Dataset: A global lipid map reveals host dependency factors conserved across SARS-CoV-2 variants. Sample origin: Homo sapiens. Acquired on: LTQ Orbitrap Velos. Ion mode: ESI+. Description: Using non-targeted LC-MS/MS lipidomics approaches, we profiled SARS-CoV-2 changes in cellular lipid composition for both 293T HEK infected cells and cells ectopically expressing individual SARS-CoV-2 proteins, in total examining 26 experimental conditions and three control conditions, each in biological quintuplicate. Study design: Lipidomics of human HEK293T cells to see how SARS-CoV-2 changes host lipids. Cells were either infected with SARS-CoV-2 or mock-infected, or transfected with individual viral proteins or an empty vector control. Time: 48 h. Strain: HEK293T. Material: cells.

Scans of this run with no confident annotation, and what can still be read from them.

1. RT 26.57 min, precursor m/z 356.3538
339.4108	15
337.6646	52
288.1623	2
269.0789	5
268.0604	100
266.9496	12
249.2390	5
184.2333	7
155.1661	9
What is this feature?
Ion formula C22H46NO2+; adduct and structure open. Some main peaks are unassigned, so the spectrum may be mixed.

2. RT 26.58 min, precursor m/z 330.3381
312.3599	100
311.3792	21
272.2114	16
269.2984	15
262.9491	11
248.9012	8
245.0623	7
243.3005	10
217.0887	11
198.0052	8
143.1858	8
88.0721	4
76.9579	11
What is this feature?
Tentative composition C20H44NO2+. Some main peaks are unassigned, so the spectrum may be mixed.

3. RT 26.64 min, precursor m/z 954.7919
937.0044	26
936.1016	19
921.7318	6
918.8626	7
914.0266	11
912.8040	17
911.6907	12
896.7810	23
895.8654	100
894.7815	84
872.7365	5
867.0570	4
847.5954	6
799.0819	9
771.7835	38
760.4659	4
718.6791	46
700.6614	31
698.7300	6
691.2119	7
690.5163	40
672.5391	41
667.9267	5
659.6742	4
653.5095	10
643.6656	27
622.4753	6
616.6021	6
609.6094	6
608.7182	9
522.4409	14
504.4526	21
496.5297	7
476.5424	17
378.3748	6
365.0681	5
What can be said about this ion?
Tentative composition C56H109NO8P+. Another ion of the same compound would help confirm this.

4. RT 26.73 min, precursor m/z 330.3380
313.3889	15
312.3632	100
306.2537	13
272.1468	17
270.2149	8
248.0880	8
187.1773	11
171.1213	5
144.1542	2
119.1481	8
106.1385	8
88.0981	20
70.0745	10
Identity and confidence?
Tentative composition C20H44NO2+. Some main peaks are unassigned, so the spectrum may be mixed.

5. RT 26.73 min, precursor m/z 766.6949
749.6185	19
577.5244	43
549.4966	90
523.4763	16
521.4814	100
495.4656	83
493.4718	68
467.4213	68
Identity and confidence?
Tentative composition C47H92NO6+.

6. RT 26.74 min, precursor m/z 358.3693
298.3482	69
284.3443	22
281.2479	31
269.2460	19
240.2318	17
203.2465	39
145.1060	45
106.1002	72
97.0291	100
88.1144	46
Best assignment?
Ion formula C22H48NO2+; adduct and structure open.

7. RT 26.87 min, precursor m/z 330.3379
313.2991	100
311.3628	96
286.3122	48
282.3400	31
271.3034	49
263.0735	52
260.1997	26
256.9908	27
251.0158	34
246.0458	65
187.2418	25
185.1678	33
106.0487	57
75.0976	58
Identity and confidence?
Ion formula C20H44NO2+; adduct and structure open. Some main peaks are unassigned, so the spectrum may be mixed.

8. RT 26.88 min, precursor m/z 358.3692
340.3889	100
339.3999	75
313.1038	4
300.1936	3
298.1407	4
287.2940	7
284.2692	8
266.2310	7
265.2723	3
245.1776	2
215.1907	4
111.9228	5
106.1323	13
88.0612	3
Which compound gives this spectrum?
Tentative composition C22H48NO2+. Some main peaks are unassigned, so the spectrum may be mixed.

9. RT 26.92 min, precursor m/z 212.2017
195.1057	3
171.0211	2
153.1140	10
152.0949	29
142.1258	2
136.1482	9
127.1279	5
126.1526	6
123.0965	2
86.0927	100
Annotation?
Tentative composition C13H26NO+. Some main peaks are unassigned, so the spectrum may be mixed.

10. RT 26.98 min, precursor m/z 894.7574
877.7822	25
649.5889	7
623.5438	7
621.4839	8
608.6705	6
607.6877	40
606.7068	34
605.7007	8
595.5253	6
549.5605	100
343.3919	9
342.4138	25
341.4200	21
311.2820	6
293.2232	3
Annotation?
Tentative composition C57H100NO6+.

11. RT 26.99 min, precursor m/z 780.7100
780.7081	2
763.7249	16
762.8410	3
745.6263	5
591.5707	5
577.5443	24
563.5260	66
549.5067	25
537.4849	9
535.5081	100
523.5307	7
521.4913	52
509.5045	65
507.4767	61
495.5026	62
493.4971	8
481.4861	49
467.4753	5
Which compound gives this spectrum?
Tentative composition C48H94NO6+.

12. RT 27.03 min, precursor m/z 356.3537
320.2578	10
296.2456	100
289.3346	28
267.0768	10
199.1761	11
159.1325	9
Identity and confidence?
Ion formula C22H46NO2+; adduct and structure open. Some main peaks are unassigned, so the spectrum may be mixed.

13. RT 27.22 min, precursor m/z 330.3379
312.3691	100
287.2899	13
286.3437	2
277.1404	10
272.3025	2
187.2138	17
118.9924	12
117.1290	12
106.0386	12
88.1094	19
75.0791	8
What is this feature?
Tentative composition C20H44NO2+. Some main peaks are unassigned, so the spectrum may be mixed.

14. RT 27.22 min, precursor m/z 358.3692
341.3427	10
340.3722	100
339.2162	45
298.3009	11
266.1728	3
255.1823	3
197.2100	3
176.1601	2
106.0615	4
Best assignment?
Ion formula C22H48NO2+; adduct and structure open.

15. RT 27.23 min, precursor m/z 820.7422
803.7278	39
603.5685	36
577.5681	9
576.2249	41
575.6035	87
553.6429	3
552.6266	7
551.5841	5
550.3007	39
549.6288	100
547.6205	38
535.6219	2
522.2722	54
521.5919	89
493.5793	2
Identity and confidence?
Tentative composition C51H98NO6+. A better scan would help confirm this.

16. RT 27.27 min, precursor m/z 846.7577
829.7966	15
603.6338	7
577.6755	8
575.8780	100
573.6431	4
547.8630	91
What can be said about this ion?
Tentative composition C53H100NO6+. Some main peaks are unassigned, so the spectrum may be mixed.
